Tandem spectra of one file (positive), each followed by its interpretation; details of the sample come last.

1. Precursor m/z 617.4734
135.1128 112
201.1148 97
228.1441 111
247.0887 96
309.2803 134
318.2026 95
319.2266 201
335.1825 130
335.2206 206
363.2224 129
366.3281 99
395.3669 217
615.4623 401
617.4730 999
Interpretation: Best ion formula, uncertain: C36H66NaO6+. A better scan would help confirm this. RT 9.9 min.

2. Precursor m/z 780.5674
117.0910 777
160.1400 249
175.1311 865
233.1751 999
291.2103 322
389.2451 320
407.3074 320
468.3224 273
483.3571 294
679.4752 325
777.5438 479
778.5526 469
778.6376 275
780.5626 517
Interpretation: Fragments with one fitting formula: 117.0910 C6H13O2+. RT 9.9 min.

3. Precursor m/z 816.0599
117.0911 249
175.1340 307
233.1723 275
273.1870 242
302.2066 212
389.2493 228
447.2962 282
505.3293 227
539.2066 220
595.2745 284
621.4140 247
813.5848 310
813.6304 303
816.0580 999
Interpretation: Fragments with one fitting formula: 117.0911 C6H13O2+. RT 9.9 min.

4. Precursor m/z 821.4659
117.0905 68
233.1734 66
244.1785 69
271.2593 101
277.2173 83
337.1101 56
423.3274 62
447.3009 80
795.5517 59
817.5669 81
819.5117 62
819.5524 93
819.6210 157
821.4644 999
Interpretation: Best ion formula, uncertain: C42H70NaO14+. A better scan would help confirm this. RT 9.9 min.

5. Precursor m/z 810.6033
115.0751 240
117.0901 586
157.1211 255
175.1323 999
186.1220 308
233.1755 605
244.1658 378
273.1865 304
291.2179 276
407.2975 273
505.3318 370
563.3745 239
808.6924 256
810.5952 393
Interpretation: Fragments with one fitting formula: 115.0751 C6H11O2+. RT 9.9 min.

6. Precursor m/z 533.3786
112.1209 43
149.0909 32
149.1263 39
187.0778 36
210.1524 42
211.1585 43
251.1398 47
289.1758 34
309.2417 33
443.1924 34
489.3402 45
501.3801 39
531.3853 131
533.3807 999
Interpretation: Best ion formula, uncertain: C30H54NaO6+. Another ion of the same compound would help confirm this. RT 10.0 min.

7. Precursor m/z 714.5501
189.1132 121
227.1291 159 C15H17NO+•
245.2288 89
250.2543 104
262.2527 999 C18H32N+
263.2523 121
280.2618 273 C18H34NO+
397.2163 106
415.2261 144
511.4015 140
516.4822 205
517.4767 140 C38H61+
534.4784 91
711.5456 93
Interpretation: Tentatively the lipid HexCer 34:2;O3 (C40H75NO9, [M+H]+). A better scan would help confirm this. RT 10.0 min.

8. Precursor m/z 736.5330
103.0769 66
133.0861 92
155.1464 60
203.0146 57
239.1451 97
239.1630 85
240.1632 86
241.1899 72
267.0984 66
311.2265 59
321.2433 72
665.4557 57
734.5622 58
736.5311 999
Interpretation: Best ion formula, uncertain: C40H75NNaO9+. Another ion of the same compound would help confirm this. RT 10.1 min.

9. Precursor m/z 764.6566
136.0869 73
171.0804 56 C12H11O+
184.0750 220 C12H10NO+
186.0798 60
231.2062 56
283.2614 999 C18H35O2+
284.2646 138
337.1013 128
359.2137 67
554.3591 68
570.5046 73
762.4774 64
762.6255 62
764.6551 251 C43H90NO9+ (precursor)
Interpretation: Best ion formula, uncertain: C43H90NO9+. A better scan would help confirm this. RT 10.1 min.

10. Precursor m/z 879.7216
133.0851 40
309.2382 43 C17H34NaO3+
309.2800 371
310.2823 93
451.3539 999
452.3558 213
453.3582 87
469.3656 514
470.3643 140
471.3071 43
492.3715 44
877.5121 40
877.6838 59
879.7250 91 C58H96NaO4+ (precursor)
Interpretation: Best ion formula, uncertain: C58H96NaO4+. RT 10.1 min.

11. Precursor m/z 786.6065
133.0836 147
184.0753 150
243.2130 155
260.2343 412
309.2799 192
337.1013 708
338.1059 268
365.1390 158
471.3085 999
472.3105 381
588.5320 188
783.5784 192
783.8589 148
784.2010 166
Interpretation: Best ion formula, uncertain: C43H85N3O7P+. A better scan would help confirm this. RT 10.1 min.

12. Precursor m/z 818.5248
309.0231 43 C13H9O9+
337.0200 33
353.0132 48 C14H9O11+
355.0283 999 C14H11O11+
356.0316 152
373.0377 75 C14H13O12+
411.0919 243 C18H19O11+
412.0945 59
429.1051 39
467.1537 59
485.1607 85
541.2246 82
597.2914 39
816.0628 49
Interpretation: Best ion formula, uncertain: C42H76NO14+. Another ion of the same compound would help confirm this. RT 10.1 min.

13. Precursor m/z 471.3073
105.0698 61 C8H9+
150.0577 43
172.1084 59
175.0083 51
239.1137 49
294.2784 39
401.3008 68 C24H42NaO3+
435.3096 49 C26H43O5+
471.3065 999 C27H44NaO5+ (precursor)
Interpretation: Best ion formula, uncertain: C27H44NaO5+. Another ion of the same compound would help confirm this. RT 10.1 min.

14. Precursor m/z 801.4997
117.0920 120
203.1248 104
309.0215 89
341.0107 96
355.0285 999 C14H11O11+
356.0299 171
365.1295 315 C11H25O13+
411.0946 198
541.2265 103
621.4263 104
736.5491 88
737.5045 89
799.5381 137
799.6061 163
Interpretation: Best ion formula, uncertain: C42H73O14+. A better scan would help confirm this. RT 10.1 min.

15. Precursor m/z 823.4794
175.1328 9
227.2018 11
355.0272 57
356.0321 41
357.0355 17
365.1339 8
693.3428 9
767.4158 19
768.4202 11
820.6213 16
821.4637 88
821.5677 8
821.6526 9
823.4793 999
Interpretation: Best ion formula, uncertain: C42H72NaO14+. A better scan would help confirm this. RT 10.2 min.

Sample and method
Source: Homo sapiens
Acquired on: maXis
Study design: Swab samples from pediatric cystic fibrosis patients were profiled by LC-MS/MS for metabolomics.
Clinical group: pediatric cystic fibrosis
Method: maXis LC-MS/MS
Study: Pediatric CF samples
Keywords: Cystic fibrosis, pediatric
MassIVE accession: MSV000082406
